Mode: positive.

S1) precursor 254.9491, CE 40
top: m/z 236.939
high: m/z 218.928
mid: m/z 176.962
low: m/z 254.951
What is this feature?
Reads as inorganic or metal-containing ion. Elutes at 937 s.

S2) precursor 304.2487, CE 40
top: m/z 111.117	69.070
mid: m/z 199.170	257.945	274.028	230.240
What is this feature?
[M+NH4]+ of C16H30O4; probably 2,2,4-Trimethyl-1,3-pentadienol diisobutyrate, CC(C)C(=O)OCC(C)(C)C(OC(=O)C(C)C)C(C)C or a near isomer. Likely class: Carboxylic acids and derivatives. Elutes at 937 s.
Peak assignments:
  199.170 C12H23O2+
  111.117 C8H15+
  69.070 C5H9+
Candidates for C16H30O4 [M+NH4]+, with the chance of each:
  2,2,4-Trimethyl-1,3-pentadienol diisobutyrate, CC(C)C(=O)OCC(C)(C)C(OC(=O)C(C)C)C(C)C 0.44
  none of these 0.56

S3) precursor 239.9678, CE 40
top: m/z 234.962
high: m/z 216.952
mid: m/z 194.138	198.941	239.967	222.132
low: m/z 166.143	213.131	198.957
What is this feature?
Reads as inorganic or metal-containing ion. The spectrum may be mixed. Elutes at 937 s.

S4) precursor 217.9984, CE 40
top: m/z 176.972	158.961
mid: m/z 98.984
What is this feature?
Ion formula probably C3H10NO6P2+. Likely class: Organic phosphonic acids and derivatives. Elutes at 937 s.
Peak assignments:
  176.972 CH7O6P2+ (C2H3N lost)
  158.961 CH5O5P2+ (C2H5NO lost)

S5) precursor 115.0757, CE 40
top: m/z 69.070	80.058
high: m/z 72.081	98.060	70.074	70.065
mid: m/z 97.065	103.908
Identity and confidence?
Precursor loses H2O to 97.065, CH2O2 to 69.070. Low-mass fragments fit 97.065 C6H9O+, 70.065 C4H8N+, 69.070 C5H9+. Often a marker: 70.065 (proline immonium); isomers are possible. Formula: undetermined. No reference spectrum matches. Elutes at 937 s.

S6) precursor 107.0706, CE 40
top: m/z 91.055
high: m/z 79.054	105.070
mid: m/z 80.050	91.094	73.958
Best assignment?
The ion is C4H11O3+. This scan alone may not settle the call. Much of the strong signal is not assigned to this ion. Elutes at 937 s.

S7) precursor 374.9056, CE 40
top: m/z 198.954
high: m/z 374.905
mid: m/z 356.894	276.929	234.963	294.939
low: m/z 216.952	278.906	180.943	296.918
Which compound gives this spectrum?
Reads as inorganic or metal-containing ion. The spectrum may be mixed. Elutes at 938 s.

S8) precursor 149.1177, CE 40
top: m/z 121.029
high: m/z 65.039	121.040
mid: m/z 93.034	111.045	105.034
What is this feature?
Ion formula probably C7H17O3+. The spectrum may be mixed. Elutes at 938 s.

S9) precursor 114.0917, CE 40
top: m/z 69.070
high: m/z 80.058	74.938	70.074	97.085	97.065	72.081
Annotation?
Likely formula C6H11NO ([M+H]+, ion C6H12NO+). Elutes at 938 s.
Peak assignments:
  97.065 C6H9O+ (NH3 lost)
  72.081 C4H10N+ (C2H2O lost)
  69.070 C5H9+ (CH3NO lost)

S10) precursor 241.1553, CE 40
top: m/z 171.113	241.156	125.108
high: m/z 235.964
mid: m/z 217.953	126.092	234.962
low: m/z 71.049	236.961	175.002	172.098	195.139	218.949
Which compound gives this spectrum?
Ion formula probably C12H21N2O3+. Elutes at 938 s.
Peak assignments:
  241.156 C12H21N2O3+ precursor
  171.113 C8H15N2O2+ (C4H6O lost)
  126.092 C7H12NO+
  125.108 C7H13N2+
  71.049 C4H7O+

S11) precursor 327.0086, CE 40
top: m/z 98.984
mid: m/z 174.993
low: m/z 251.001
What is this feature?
Ion formula probably C9H19Cl3O4P+. Likely class: Organic phosphoric acids and derivatives. Elutes at 938 s.
Candidates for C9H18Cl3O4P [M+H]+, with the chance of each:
  Tris(1-chloro-2-propyl)phosphate, CC(CCl)OP(=O)(OC(C)CCl)OC(C)CCl 0.30
  Tris(2-chloropropyl) phosphate, CC(Cl)COP(=O)(OCC(C)Cl)OCC(C)Cl 0.04
  none of these 0.66

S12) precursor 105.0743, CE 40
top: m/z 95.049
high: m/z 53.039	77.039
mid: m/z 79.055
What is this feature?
Ion formula probably C4H10NO2+. What was isolated is the M+1 isotope of that ion. Elutes at 938 s.

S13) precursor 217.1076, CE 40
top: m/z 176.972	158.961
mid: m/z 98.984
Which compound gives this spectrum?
Reads as inorganic or metal-containing ion. This scan alone may not settle the call. Elutes at 939 s.

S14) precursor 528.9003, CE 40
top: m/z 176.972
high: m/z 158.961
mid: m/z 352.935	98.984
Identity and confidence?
Reads as inorganic or metal-containing ion. Elutes at 939 s.

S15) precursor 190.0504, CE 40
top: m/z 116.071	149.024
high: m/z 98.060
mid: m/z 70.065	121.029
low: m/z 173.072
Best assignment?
Ion formula probably C10H8NO3+. The spectrum may be mixed. Elutes at 939 s.

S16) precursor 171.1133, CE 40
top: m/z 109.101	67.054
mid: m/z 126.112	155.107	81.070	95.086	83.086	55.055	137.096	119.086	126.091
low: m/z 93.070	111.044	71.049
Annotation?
The ion is C8H15N2O2+. Elutes at 939 s.

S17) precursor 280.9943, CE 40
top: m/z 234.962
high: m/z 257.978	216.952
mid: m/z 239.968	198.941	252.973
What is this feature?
Reads as inorganic or metal-containing ion. Elutes at 940 s.

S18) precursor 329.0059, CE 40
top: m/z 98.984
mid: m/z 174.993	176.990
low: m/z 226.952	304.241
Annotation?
Ion formula probably C9H19Cl3O4P+. What was isolated is the M+2 isotope of that ion. Elutes at 940 s.

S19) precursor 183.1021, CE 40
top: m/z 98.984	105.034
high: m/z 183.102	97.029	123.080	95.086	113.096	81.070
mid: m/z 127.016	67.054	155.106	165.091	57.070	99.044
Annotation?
The ion is C10H15O3+. Elutes at 940 s.
Peak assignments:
  183.102 C10H15O3+ precursor
  165.091 C10H13O2+ (H2O lost)
  155.106 C9H15O2+ (CO lost)
  123.080 C8H11O+ (C2H4O2 lost)
  113.096 C7H13O+ (C3H2O2 lost)
  105.034 C7H5O+ (C3H10O2 lost)
  99.044 C5H7O2+ (C5H8O lost)
  97.029 C5H5O2+ (C5H10O lost)
  95.086 C7H11+ (C3H4O3 lost)
  81.070 C6H9+
  67.054 C5H7+
  57.070 C4H9+

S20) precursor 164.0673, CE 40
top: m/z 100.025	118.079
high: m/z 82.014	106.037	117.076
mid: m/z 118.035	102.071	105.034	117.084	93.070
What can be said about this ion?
Likely magnesium adduct ion: MgC6H10N3O+. This scan alone may not settle the call. Elutes at 941 s.

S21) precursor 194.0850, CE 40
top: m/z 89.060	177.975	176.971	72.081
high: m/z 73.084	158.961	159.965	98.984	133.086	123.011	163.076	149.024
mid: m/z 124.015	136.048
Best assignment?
The ion is C7H16NO3S+. This ion alone may not settle the call. Much of the strong signal is not assigned to this ion. The spectrum may be mixed. Elutes at 943 s.

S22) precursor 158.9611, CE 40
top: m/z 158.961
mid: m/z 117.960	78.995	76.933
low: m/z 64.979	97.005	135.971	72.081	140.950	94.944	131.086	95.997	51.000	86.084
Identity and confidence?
The ion is CH5O5P2+. This ion alone may not settle the call. Elutes at 943 s.

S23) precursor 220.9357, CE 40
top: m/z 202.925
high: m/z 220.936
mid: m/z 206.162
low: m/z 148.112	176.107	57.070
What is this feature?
Reads as inorganic or metal-containing ion. Elutes at 944 s.

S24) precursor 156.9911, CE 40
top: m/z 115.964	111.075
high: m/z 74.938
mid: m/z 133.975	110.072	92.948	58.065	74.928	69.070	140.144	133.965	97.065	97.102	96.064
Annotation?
Reads as inorganic or metal-containing ion. This scan alone may not settle the call. The spectrum may be mixed. Elutes at 944 s.

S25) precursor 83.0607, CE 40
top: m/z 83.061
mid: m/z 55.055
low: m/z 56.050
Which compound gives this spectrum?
Likely formula C4H6N2 ([M+H]+, ion C4H7N2+). Elutes at 944 s.

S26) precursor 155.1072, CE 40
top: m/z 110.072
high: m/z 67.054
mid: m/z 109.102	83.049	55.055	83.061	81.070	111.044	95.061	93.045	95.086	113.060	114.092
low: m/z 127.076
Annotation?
Likely formula C9H14O2 ([M+H]+, ion C9H15O2+). Elutes at 945 s.

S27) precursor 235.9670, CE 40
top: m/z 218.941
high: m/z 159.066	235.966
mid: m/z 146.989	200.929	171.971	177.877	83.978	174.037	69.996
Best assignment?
Reads as inorganic or metal-containing ion. Elutes at 945 s.

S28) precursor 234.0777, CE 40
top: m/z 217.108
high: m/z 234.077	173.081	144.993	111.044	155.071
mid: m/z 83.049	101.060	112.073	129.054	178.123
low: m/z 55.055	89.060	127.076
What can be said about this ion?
Ion formula probably C7H17NNaO4S+. The spectrum may be mixed. Elutes at 946 s.

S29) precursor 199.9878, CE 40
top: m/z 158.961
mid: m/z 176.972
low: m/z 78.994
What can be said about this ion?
Ion formula probably C3H8NO5P2+. Elutes at 946 s.
Peak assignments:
  158.961 CH5O5P2+ (C2H3N lost)

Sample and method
Mass spectrometer: Thermo Q Exactive HF-X Orbitrap
Preparation in this study: Serum extracted with 10 volumes ice-cold 80% methanol with 13C6-hippuric acid internal standard; HILIC (SeQuant ZIC-pHILIC) LC-MS on Q Exactive HF-X, full MS with polarity switching; pooled QC with data-dependent MS/MS.
Sample metadata: method: positive ion data-dependent MS/MS; run type: pooled QC; chromatography: HILIC; SeQuant ZIC- pHILIC (150 x 2.1mm,5um); material: Blood (serum)
Dataset: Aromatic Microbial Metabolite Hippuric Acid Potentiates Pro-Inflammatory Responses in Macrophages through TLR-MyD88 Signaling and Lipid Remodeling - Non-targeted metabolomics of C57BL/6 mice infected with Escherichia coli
